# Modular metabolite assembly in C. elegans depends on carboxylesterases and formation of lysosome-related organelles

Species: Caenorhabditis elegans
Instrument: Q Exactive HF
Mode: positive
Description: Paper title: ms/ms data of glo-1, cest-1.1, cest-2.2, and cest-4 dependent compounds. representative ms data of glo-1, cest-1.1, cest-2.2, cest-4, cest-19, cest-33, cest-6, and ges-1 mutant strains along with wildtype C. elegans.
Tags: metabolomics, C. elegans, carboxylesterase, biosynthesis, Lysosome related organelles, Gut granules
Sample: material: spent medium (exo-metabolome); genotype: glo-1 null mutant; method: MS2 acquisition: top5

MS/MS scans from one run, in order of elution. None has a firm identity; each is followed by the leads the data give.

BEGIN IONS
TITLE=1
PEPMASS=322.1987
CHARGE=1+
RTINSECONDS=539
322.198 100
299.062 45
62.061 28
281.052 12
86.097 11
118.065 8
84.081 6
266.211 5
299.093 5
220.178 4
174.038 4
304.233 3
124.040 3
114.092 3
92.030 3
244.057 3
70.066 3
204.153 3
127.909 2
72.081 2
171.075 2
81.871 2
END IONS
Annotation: By mass alone: 118.065 C8H8N+, 114.092 C6H12NO+, 86.097 C5H12N+, 84.081 C5H10N+, 72.081 C4H10N+, 70.066 C4H8N+. No confident formula. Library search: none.

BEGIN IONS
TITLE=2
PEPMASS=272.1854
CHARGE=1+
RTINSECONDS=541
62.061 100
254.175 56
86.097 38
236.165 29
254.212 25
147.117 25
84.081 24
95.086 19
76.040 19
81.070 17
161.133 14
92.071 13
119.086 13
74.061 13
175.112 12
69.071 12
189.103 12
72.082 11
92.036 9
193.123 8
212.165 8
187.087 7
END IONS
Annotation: Ion C14H26NO4+, likely [M+H]+ of C14H25NO4; structure open. Confidence 0.72.
Peaks: m/z 236.165 C14H22NO2+ | m/z 212.165 C12H22NO2+ | m/z 193.123 C12H17O2+ | m/z 175.112 C12H15O+ | m/z 161.133 C12H17+ | m/z 147.117 C11H15+ | m/z 119.086 C9H11+ | m/z 95.086 C7H11+ | m/z 92.071 C3H10NO2+ | m/z 86.097 C5H12N+ | m/z 84.081 C5H10N+ | m/z 81.070 C6H9+ | m/z 76.040 C2H6NO2+ | m/z 74.061 C3H8NO+ | m/z 72.082 C4H10N+ | m/z 69.071 C5H9+ | m/z 62.061 C2H8NO+

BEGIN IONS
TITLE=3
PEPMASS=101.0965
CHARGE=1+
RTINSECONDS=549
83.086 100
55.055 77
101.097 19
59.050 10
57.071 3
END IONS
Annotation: Ion C6H13O+, likely [M+H]+ of C6H12O; structure open. Confidence 0.74.
Peaks: m/z 101.097 precursor | m/z 83.086 C6H11+ | m/z 59.050 C3H7O+ | m/z 55.055 C4H7+

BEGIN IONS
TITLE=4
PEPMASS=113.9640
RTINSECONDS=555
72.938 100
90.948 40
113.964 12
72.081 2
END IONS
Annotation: Probably not a sample metabolite as such: iron adduct ion, FeC2H4NO+. Confidence 0.96.

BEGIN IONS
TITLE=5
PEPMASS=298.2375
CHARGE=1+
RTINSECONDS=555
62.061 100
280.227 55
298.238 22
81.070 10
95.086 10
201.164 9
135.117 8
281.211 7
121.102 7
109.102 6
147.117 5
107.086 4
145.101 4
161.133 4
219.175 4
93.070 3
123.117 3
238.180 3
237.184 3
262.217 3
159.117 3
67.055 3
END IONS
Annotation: A weak lead: NAE 15:2;O, C17H31NO3, [M+H]+. Confidence 0.70.
Peaks: m/z 298.238 precursor | m/z 201.164 C15H21+ | m/z 147.117 C11H15+ | m/z 135.117 C10H15+ | m/z 121.102 C9H13+ | m/z 109.102 C8H13+ | m/z 107.086 C8H11+ | m/z 95.086 C7H11+ | m/z 81.070 C6H9+ | m/z 62.061 C2H8NO+

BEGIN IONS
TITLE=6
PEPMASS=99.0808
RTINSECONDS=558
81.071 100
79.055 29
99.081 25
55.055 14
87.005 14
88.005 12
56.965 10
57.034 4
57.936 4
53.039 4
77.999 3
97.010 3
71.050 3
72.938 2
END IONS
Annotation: Ion C6H11O+, likely [M+H]+ of C6H10O; structure open. Confidence 0.79.
Peaks: m/z 99.081 precursor | m/z 81.071 C6H9+ | m/z 57.034 C3H5O+ | m/z 55.055 C4H7+
Structure candidates for C6H10O [M+H]+, most likely first: 0.10 Cyclohexanone, O=C1CCCCC1 | 0.90 other

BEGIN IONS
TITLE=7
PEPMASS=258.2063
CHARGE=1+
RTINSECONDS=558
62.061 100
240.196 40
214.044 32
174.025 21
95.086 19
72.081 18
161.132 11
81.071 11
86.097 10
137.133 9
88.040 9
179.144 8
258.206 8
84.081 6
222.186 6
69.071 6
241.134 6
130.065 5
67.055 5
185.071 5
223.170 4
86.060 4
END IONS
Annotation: A weak lead: NAE 12:1;O, C14H27NO3, [M+H]+. Confidence 0.58.
Peaks: m/z 258.206 precursor | m/z 240.196 C14H26NO2+ | m/z 223.170 C14H23O2+ | m/z 222.186 C14H24NO+ | m/z 179.144 C12H19O+ | m/z 161.132 C12H17+ | m/z 137.133 C10H17+ | m/z 95.086 C7H11+ | m/z 88.040 C3H6NO2+ | m/z 86.097 C5H12N+ | m/z 84.081 C5H10N+ | m/z 81.071 C6H9+ | m/z 72.081 C4H10N+ | m/z 69.071 C5H9+ | m/z 67.055 C5H7+ | m/z 62.061 C2H8NO+

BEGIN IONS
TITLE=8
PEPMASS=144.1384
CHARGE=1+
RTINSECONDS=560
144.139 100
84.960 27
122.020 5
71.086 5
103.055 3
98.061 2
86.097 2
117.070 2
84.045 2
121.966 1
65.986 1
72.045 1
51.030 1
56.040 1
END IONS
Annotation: Tentative composition C8H18NO+.

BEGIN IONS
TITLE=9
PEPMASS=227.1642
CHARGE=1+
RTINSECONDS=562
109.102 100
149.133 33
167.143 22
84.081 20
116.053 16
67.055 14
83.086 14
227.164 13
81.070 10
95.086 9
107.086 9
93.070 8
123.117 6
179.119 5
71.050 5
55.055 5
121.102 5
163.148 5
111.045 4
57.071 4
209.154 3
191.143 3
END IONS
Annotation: Mass differences fit C2H4O2 to 167.143. By mass alone: 149.133 C11H17+, 123.117 C9H15+, 109.102 C8H13+, 107.086 C8H11+, 95.086 C7H11+, 93.070 C7H9+, 83.086 C6H11+, 81.070 C6H9+, 67.055 C5H7+. No confident formula. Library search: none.

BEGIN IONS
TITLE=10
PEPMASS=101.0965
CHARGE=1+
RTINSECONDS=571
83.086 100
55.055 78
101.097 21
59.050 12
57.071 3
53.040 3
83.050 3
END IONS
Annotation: Ion C6H13O+, likely [M+H]+ of C6H12O; structure open. Confidence 0.74.
Peaks: m/z 101.097 precursor | m/z 83.086 C6H11+ | m/z 59.050 C3H7O+ | m/z 55.055 C4H7+

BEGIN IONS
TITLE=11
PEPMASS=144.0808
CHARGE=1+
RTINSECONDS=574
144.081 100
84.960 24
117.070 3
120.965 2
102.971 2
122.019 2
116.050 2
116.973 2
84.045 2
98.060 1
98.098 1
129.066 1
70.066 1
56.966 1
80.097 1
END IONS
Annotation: Tentative composition C10H10N+.

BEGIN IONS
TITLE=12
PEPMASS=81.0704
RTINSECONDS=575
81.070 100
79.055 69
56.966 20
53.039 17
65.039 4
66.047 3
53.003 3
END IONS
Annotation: Mass differences fit C2H4 to 53.039. By mass alone: 79.055 C6H7+, 65.039 C5H5+. No confident formula. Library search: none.

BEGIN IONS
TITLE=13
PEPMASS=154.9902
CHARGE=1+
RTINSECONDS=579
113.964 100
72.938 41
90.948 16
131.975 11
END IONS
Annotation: Reads as inorganic or metal-containing ion. Confidence 0.80.

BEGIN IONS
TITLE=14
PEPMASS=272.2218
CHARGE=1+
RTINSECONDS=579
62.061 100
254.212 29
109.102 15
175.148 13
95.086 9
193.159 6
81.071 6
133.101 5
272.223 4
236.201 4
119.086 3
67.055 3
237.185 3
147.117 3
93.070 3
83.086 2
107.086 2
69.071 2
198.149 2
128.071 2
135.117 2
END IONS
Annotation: Ion C15H30NO3+, likely [M+H]+ of C15H29NO3; structure open. Confidence 0.85.
Peaks: m/z 272.223 precursor | m/z 254.212 C15H28NO2+ | m/z 193.159 C13H21O+ | m/z 175.148 C13H19+ | m/z 133.101 C10H13+ | m/z 109.102 C8H13+ | m/z 95.086 C7H11+ | m/z 81.071 C6H9+ | m/z 62.061 C2H8NO+
Structure candidates for C15H29NO3 [M+H]+, most likely first: 0.14 CC(=O)CCCCCCCCCCC(=O)NCCO (in silico) | 0.86 other

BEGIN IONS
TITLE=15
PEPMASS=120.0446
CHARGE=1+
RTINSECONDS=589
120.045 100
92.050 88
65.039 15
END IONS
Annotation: Likely 2-Aminobenzoic acid, Nc1ccccc1C(=O)O or a close isomer (C7H7NO2, [M+H-H2O]+). Confidence 0.74.
Peaks: m/z 120.045 precursor | m/z 92.050 C6H6N+ | m/z 65.039 C5H5+
Structure candidates for C7H7NO2 [M+H-H2O]+, most likely first: 0.23 2-Aminobenzoic acid, Nc1ccccc1C(=O)O | 0.77 other

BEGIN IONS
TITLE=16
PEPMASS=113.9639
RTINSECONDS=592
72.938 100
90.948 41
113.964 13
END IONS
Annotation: Probably not a sample metabolite as such: iron adduct ion, FeC2H4NO+. Confidence 0.97.

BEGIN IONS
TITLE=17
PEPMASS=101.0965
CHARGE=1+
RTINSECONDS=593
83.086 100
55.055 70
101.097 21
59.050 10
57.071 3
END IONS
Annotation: Ion C6H13O+, likely [M+H]+ of C6H12O; structure open. Confidence 0.89.
Peaks: m/z 101.097 precursor | m/z 83.086 C6H11+ | m/z 59.050 C3H7O+ | m/z 55.055 C4H7+
Structure candidates for C6H12O [M+H]+, most likely first: 0.12 Ethyl isopropyl ketone, CCC(=O)C(C)C | 0.03 Methyl isobutyl ketone, CC(=O)CC(C)C | 0.85 other

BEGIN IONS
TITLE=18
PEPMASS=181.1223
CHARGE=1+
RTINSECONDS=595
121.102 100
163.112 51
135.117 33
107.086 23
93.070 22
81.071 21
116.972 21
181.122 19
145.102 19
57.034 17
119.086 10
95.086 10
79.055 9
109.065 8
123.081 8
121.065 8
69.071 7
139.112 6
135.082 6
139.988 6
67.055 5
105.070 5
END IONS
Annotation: Ion C11H17O2+, likely [M+H]+ of C11H16O2; structure open. Confidence 0.86.
Peaks: m/z 181.122 precursor | m/z 163.112 C11H15O+ | m/z 145.102 C11H13+ | m/z 139.112 C9H15O+ | m/z 135.117 C10H15+ | m/z 135.082 C9H11O+ | m/z 123.081 C8H11O+ | m/z 121.102 C9H13+ | m/z 121.065 C8H9O+ | m/z 119.086 C9H11+ | m/z 109.065 C7H9O+ | m/z 107.086 C8H11+ | m/z 105.070 C8H9+ | m/z 95.086 C7H11+ | m/z 93.070 C7H9+ | m/z 81.071 C6H9+ | m/z 79.055 C6H7+ | m/z 69.071 C5H9+ | m/z 67.055 C5H7+ | m/z 57.034 C3H5O+

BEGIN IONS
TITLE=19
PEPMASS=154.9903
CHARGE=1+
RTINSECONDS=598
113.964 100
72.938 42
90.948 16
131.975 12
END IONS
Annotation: Reads as inorganic or metal-containing ion. Confidence 0.80.

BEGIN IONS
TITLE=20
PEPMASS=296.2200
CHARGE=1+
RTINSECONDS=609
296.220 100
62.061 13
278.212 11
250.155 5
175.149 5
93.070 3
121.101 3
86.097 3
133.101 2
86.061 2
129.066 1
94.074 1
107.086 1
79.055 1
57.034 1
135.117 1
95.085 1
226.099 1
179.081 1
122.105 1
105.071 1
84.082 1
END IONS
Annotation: Tentative composition C15H31NNaO3+. This ion alone may not settle the call. Confidence 0.70.
Peaks: m/z 296.220 precursor | m/z 175.149 C13H19+ | m/z 135.117 C10H15+ | m/z 133.101 C10H13+ | m/z 121.101 C9H13+ | m/z 107.086 C8H11+ | m/z 105.071 C8H9+ | m/z 95.085 C7H11+ | m/z 93.070 C7H9+ | m/z 86.097 C5H12N+ | m/z 86.061 C4H8NO+ | m/z 84.082 C5H10N+ | m/z 79.055 C6H7+ | m/z 62.061 C2H8NO+ | m/z 57.034 C3H5O+

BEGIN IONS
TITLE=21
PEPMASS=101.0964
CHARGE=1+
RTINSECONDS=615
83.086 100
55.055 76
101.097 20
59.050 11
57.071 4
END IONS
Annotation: Ion C6H13O+, likely [M+H]+ of C6H12O; structure open. Confidence 0.89.
Peaks: m/z 101.097 precursor | m/z 83.086 C6H11+ | m/z 59.050 C3H7O+ | m/z 55.055 C4H7+
Structure candidates for C6H12O [M+H]+, most likely first: 0.12 Ethyl isopropyl ketone, CCC(=O)C(C)C | 0.03 Methyl isobutyl ketone, CC(=O)CC(C)C | 0.85 other

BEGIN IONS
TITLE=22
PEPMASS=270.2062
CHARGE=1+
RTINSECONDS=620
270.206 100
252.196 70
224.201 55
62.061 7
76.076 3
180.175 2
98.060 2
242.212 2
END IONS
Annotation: Ion C15H28NO3+, likely [M+H]+ of C15H27NO3; structure open. Confidence 0.80.
Peaks: m/z 270.206 precursor | m/z 252.196 C15H26NO2+ | m/z 224.201 C14H26NO+ | m/z 62.061 C2H8NO+
